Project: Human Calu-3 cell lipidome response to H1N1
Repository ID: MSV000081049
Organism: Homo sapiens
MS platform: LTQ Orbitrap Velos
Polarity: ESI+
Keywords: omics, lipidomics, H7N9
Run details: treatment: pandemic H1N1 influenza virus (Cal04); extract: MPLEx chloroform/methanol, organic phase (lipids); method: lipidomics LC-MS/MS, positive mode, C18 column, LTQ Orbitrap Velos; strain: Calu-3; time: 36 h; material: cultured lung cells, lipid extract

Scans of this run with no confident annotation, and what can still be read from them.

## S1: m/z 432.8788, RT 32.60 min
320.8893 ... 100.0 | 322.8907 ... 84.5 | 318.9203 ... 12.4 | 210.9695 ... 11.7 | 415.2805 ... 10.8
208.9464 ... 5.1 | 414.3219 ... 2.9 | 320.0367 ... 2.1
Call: Likely inorganic or metal-containing ion.

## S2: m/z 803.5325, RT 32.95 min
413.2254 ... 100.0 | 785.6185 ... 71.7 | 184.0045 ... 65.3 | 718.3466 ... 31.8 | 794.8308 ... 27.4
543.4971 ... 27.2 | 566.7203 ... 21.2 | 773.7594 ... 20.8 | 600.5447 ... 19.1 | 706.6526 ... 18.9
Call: Ion formula probably C45H76N2O8P+. This scan alone may not settle the call.

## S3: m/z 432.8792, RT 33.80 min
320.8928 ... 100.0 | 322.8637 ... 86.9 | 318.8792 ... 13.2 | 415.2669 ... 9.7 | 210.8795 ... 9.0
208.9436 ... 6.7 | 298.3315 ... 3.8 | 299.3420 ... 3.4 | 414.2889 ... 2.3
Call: Likely inorganic or metal-containing ion. This scan alone may not settle the call.

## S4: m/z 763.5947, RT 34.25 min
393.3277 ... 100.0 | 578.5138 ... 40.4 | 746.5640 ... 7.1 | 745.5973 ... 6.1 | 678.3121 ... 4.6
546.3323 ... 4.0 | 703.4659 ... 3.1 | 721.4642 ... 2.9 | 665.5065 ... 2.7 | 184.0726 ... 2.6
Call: Likely the lipid PC 33:1 (C41H80NO8P, [M+NH4]+). This scan alone may not settle the call.
Peak assignments: m/z 578.5138 C36H68NO4+

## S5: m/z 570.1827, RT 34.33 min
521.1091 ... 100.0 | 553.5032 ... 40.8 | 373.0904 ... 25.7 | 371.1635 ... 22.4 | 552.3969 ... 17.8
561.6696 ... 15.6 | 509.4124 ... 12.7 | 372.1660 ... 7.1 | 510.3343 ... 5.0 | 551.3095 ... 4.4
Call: Ion formula probably C25H32NO14+. Much of the strong signal is not assigned to this ion.

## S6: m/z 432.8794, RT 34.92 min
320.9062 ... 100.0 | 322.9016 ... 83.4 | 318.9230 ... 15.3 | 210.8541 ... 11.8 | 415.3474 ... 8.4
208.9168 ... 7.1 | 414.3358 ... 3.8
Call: Likely inorganic or metal-containing ion. This scan alone may not settle the call.

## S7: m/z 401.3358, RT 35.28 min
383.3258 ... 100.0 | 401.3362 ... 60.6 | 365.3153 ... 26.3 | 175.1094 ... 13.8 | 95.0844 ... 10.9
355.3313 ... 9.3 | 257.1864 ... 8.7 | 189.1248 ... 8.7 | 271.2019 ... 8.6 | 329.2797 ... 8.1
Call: Neutral losses: H2O to 383.3258, 2 H2O to 365.3153. Formula candidates: C22H45N2O4+ 0.90. The first would be C22H44N2O4 as [M+H]+. Under C22H45N2O4+: fragment formulas: 383.3258 C22H43N2O3+, 365.3153 C22H41N2O2+, 355.3313 C21H43N2O2+, 329.2797 C18H37N2O3+, 271.2019 C14H27N2O3+, 257.1864 C13H25N2O3+.

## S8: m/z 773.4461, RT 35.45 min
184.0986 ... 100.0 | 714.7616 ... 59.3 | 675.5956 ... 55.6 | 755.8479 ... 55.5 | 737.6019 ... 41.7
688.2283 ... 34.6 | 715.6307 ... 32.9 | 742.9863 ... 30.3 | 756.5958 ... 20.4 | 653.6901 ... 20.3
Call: Ion formula probably C41H66NaO12+. This scan alone may not settle the call. Much of the strong signal is not assigned to this ion.

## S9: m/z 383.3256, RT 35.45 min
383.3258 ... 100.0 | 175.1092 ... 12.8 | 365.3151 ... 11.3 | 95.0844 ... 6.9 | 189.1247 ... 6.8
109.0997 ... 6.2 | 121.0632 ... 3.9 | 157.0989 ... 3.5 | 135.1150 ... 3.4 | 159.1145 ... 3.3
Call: Neutral losses: H2O to 365.3151.

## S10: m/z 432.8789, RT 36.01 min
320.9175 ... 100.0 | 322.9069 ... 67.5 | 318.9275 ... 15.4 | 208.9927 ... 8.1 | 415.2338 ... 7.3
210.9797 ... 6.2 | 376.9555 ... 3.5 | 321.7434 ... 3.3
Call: Likely inorganic or metal-containing ion. This scan alone may not settle the call.

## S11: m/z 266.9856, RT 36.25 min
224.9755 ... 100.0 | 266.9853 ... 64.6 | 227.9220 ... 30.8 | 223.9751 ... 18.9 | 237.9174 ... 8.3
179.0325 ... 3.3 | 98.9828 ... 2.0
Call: Likely inorganic or metal-containing ion.

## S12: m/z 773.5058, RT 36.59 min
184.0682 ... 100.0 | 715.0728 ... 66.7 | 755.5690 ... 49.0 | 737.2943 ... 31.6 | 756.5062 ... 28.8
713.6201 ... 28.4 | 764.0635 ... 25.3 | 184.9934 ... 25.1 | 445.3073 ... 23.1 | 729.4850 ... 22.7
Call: Ion formula probably C40H74N2O10P+. This scan alone may not settle the call.

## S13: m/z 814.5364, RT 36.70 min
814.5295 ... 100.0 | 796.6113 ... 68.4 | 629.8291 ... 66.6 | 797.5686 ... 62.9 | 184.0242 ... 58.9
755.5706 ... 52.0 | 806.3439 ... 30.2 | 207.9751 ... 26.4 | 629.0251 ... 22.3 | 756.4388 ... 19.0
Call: Ion formula probably C42H77N3O10P+. This ion alone may not settle the call.

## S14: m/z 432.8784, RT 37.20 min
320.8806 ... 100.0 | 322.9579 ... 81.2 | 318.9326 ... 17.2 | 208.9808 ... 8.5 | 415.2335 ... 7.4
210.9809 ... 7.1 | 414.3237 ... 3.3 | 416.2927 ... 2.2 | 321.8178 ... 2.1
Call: Likely inorganic or metal-containing ion.

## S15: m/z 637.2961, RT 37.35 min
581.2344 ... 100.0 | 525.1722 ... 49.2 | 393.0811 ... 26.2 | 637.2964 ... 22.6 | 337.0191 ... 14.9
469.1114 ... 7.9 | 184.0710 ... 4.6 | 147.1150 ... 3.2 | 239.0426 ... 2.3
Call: Neutral losses: C4H8 to 581.2344. Formula candidates: C34H46NaO10+ 0.26; C31H45N2O12+ 0.09.

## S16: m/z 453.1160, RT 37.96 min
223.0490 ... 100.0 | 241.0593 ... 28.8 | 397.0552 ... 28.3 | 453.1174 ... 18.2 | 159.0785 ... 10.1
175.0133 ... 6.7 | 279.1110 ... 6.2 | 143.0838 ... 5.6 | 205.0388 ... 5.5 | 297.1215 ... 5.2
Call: Ion formula probably C22H22NaO9+. This scan alone may not settle the call. Much of the strong signal is not assigned to this ion.

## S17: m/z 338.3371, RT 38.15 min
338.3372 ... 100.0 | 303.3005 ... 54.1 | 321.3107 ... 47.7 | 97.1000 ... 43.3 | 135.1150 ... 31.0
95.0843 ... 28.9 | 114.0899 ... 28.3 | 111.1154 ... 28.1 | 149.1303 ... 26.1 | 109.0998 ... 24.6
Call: Neutral losses: NH3 to 321.3107, H2O + NH3 to 303.3005.

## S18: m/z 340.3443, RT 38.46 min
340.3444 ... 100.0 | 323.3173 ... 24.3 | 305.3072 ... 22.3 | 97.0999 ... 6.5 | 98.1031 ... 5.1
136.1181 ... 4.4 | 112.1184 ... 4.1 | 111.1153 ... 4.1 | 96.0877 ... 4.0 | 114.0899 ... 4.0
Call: Neutral losses: NH3 to 323.3173, H2O + NH3 to 305.3072.

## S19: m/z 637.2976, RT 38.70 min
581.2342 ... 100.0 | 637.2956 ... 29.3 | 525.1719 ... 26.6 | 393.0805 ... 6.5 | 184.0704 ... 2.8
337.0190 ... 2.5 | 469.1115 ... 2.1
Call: Neutral losses: C4H8 to 581.2342. Formula candidates: C34H46NaO10+ 0.50; C31H45N2O12+ 0.12. The first would be C34H46O10 as [M+Na]+. Under C34H46NaO10+: fragment formulas: 581.2342 C30H38NaO10+, 525.1719 C26H30NaO10+.

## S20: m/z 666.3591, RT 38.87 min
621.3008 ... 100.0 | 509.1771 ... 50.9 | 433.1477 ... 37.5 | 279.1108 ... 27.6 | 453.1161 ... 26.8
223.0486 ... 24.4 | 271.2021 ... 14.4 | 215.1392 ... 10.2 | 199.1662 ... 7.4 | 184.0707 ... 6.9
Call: Neutral losses: C2H7N to 621.3008. Formula candidates: C33H52N3O11+ 0.10.

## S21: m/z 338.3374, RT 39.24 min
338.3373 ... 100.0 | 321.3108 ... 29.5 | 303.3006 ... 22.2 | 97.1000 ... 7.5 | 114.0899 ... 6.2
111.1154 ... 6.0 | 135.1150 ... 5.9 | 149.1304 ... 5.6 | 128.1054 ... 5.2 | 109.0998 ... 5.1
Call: Neutral losses: NH3 to 321.3108, H2O + NH3 to 303.3006.

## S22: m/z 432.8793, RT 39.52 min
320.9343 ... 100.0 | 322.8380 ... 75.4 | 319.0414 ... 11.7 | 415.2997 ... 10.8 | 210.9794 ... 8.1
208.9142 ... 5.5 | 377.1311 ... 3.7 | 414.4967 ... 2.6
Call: Likely inorganic or metal-containing ion. This scan alone may not settle the call.

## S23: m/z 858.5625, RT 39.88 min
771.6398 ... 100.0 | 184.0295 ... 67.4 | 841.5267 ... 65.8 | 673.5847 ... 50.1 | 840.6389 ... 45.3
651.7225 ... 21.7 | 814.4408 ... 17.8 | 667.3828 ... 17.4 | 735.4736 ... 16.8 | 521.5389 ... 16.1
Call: Ion formula probably C44H81N3O11P+. This ion alone may not settle the call.

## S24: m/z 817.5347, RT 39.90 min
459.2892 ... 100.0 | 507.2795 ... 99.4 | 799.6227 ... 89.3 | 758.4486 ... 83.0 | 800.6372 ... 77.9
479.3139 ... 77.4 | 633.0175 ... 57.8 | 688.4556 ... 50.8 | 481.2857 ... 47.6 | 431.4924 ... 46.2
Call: Ion formula probably C42H78N2O11P+. This scan alone may not settle the call.

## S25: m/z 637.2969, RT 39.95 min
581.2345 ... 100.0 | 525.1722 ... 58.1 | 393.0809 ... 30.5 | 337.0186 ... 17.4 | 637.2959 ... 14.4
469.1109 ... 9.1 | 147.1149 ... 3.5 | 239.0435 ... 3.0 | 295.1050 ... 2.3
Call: Neutral losses: C4H8 to 581.2345. Formula candidates: C31H45N2O12+ 0.13.

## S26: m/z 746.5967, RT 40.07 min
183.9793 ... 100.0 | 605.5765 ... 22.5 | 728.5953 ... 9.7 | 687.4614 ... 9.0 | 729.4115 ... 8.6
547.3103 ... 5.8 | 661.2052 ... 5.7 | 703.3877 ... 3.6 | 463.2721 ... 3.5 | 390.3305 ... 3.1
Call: Neutral losses: C2H8NO4P to 605.5765. Formula candidates: C42H86NO5P2+ 0.10.

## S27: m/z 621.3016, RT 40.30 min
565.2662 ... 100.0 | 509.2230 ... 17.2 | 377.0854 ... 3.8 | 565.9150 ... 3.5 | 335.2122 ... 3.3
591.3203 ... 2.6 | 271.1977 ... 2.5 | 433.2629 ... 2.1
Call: Formula candidates: C31H45N2O11+ 0.10.

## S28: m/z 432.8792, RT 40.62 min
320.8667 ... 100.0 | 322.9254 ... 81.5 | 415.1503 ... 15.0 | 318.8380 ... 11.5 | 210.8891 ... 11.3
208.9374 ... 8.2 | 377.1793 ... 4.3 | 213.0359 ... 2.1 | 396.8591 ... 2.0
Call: Likely inorganic or metal-containing ion. This scan alone may not settle the call.

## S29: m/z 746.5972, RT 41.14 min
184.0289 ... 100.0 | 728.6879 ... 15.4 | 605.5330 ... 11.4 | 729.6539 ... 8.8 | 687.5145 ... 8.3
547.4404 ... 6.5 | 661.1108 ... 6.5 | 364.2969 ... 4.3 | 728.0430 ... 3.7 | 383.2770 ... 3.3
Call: Formula candidates: C42H86NO5P2+ 0.14.

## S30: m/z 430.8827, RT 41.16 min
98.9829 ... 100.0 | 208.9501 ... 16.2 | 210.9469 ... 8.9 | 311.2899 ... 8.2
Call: Likely inorganic or metal-containing ion.

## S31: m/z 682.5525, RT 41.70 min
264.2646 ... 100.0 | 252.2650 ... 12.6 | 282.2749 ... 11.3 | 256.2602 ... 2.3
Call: Likely inorganic or metal-containing ion. This scan alone may not settle the call.

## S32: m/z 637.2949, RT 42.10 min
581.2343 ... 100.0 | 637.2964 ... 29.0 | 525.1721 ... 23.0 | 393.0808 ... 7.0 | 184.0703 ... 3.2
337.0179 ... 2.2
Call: Neutral losses: C4H8 to 581.2343. Formula candidates: C34H46NaO10+ 0.19.

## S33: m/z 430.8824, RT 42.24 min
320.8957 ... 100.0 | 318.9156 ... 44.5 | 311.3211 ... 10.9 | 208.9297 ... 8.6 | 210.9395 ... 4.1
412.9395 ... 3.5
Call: Likely inorganic or metal-containing ion. This scan alone may not settle the call.

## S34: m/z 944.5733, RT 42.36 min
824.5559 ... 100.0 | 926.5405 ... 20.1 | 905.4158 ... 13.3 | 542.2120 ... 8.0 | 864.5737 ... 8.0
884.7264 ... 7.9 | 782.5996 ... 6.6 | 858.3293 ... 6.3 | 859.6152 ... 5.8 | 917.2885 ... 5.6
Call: Ion formula probably C52H82NO14+. This scan alone may not settle the call.
Structure candidates for C52H81NO14 [M+H]+, most likely first: COC1CC(CC(C)C2CC(=O)C(C)C=C(C)C(O)C(OC)C(=O)C(C)CC(C)C=CC=CC=C(C)C(O)CC3CCC(C)C(O)(O3)C(=O)C(=O)N3CCCCC3C(=O)O2)CCC1OCCO 0.09; COC1CC(CC(C)C2CC(=O)C(C)C=C(C)C(O)C(OC)C(=O)C(C)CC(C)C=CC=CC=C(C)C(OCCO)CC3CCC(C)C(O)(O3)C(=O)C(=O)N3CCCCC3C(=O)O2)CCC1O 0.04; COC1CC2CCC(C)C(O)(O2)C(=O)C(=O)N2CCCCC2C(=O)OC(C(C)CC2CCC(OCCO)C(OC)C2)CC(=O)C(C)C=C(C)C(O)C(O)C(=O)C(C)CC(C)C=CC=CC=C1C 0.03; not listed 0.84
Peak assignments: m/z 824.5559 C45H78NO12+; m/z 926.5405 C52H78O14+•
